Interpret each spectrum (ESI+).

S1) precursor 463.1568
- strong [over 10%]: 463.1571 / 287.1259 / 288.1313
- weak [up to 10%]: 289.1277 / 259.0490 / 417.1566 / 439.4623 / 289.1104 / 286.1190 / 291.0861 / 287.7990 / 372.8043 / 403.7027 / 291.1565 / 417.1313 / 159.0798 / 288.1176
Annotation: Ion formula probably C21H28NaO10+. A better scan would help confirm this. (p = 0.80). Retention 5.3 min. Collision energy 15.
Annotated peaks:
- 463.1571 C21H28NaO10+ precursor
- 287.1259 C15H20NaO4+

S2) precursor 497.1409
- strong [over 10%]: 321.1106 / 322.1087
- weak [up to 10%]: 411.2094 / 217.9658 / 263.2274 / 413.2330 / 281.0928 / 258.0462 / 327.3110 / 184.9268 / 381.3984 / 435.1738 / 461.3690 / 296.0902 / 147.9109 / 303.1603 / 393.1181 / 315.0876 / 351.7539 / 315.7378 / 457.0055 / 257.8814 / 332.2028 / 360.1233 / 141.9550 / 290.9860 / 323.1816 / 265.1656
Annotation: Ion formula probably C24H26NaO10+. A better scan would help confirm this. (p = 0.74). Retention 5.3 min. Collision energy 15.
Annotated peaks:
- 321.1106 C18H18NaO4+
- 315.0876 C17H15O6+
- 303.1603 C18H23O4+
- 281.0928 C19H14NaO+

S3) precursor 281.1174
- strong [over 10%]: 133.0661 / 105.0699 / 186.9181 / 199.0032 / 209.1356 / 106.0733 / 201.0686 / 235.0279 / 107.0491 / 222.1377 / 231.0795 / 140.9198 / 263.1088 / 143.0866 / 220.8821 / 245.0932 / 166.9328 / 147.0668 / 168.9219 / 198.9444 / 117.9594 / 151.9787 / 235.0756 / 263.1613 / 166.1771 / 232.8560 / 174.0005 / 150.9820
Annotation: Ion formula probably C18H17O3+. Much of the strong signal is not assigned to this ion. Retention 5.3 min. Collision energy 15.

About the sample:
MS platform: Waters SYNAPT G2-S
